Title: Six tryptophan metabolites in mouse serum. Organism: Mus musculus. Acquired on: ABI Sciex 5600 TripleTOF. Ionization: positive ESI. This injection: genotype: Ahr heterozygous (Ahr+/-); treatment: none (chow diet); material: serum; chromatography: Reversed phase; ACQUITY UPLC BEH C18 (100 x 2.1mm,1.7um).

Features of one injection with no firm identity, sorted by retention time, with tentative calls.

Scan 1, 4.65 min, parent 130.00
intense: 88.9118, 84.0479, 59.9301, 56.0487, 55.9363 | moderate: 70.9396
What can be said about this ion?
Likely inorganic or metal-containing ion.

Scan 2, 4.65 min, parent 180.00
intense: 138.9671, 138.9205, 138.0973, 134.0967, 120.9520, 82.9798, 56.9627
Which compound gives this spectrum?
Likely inorganic or metal-containing ion. This scan alone may not settle the call.

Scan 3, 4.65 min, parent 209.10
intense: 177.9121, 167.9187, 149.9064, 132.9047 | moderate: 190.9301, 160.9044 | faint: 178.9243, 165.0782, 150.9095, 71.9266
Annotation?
Likely inorganic or metal-containing ion.

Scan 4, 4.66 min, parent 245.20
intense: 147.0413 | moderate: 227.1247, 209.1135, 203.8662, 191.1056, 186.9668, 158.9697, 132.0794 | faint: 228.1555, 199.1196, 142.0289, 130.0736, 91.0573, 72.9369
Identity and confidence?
Likely inorganic or metal-containing ion. This scan alone may not settle the call.

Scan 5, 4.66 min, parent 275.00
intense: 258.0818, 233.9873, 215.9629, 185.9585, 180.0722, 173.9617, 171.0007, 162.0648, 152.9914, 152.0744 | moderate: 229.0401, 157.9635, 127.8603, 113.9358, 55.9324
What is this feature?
Likely inorganic or metal-containing ion. This scan alone may not settle the call.

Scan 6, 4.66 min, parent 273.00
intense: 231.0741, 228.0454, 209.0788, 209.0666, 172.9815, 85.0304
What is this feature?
Likely inorganic or metal-containing ion. This scan alone may not settle the call.

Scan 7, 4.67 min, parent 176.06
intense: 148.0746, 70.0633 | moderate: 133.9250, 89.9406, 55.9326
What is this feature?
Likely inorganic or metal-containing ion. This scan alone may not settle the call.

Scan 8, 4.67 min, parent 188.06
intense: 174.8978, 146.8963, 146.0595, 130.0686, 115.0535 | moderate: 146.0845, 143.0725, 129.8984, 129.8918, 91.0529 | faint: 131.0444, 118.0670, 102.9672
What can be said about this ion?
Likely inorganic or metal-containing ion. This scan alone may not settle the call.

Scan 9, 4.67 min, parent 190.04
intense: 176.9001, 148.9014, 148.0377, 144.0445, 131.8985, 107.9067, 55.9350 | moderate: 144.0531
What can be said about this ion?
Likely inorganic or metal-containing ion.

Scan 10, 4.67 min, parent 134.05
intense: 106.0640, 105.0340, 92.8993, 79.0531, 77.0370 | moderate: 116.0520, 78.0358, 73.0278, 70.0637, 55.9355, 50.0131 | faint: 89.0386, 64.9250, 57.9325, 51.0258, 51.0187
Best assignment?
Likely inorganic or metal-containing ion. This scan alone may not settle the call.

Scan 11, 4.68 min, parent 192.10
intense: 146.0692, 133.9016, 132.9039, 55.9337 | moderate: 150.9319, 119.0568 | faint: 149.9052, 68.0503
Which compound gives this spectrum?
Likely inorganic or metal-containing ion. This scan alone may not settle the call.

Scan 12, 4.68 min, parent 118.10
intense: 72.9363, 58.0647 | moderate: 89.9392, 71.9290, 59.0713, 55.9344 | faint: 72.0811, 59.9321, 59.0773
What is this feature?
Formula: undetermined. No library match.

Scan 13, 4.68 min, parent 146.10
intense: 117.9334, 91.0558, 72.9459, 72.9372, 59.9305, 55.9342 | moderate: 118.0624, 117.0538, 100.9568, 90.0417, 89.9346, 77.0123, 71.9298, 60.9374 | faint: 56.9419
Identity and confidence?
Likely inorganic or metal-containing ion.

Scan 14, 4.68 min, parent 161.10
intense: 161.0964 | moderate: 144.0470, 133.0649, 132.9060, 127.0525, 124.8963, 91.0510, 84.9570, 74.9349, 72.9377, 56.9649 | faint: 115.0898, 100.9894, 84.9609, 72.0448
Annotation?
Likely inorganic or metal-containing ion. This scan alone may not settle the call.

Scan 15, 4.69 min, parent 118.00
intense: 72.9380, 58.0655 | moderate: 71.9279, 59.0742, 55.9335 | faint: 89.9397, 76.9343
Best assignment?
Likely inorganic or metal-containing ion.

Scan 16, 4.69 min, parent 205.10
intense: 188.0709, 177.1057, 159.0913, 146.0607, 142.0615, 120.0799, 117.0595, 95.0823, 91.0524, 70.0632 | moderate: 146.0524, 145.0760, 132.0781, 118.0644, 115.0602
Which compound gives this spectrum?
Formula: undetermined. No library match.

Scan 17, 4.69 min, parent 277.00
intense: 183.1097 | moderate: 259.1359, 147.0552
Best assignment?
Likely inorganic or metal-containing ion. This scan alone may not settle the call.

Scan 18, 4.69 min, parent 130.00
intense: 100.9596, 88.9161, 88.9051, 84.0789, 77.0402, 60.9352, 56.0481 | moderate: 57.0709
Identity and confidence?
Likely inorganic or metal-containing ion. This scan alone may not settle the call.

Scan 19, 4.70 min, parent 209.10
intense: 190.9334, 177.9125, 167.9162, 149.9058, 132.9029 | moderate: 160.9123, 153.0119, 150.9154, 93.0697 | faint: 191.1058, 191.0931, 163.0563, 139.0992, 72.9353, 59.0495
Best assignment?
Likely inorganic or metal-containing ion.

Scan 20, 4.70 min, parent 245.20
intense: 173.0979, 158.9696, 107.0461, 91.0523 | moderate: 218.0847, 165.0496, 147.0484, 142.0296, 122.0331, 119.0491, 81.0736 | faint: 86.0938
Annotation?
Likely inorganic or metal-containing ion. This scan alone may not settle the call.

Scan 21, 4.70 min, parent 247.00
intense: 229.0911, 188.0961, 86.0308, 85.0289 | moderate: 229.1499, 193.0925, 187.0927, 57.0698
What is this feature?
Fragments with one fitting formula: 85.0289 C4H5O2+. Formula: undetermined. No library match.

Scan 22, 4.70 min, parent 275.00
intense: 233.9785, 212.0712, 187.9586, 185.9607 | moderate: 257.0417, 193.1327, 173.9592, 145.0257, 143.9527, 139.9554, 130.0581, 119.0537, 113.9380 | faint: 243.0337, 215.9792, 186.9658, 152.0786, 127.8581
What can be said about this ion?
Likely inorganic or metal-containing ion. This scan alone may not settle the call.

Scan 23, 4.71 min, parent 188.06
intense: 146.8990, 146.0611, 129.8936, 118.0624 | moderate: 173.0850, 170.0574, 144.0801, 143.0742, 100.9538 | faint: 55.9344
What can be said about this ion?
Likely inorganic or metal-containing ion. This scan alone may not settle the call.

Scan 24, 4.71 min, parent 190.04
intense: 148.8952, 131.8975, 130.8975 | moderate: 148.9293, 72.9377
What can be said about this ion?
Likely inorganic or metal-containing ion. This scan alone may not settle the call.

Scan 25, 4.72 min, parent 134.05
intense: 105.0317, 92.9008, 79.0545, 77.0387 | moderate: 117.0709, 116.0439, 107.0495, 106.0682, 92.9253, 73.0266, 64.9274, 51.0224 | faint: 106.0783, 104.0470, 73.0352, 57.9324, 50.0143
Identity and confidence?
Likely inorganic or metal-containing ion. This scan alone may not settle the call.
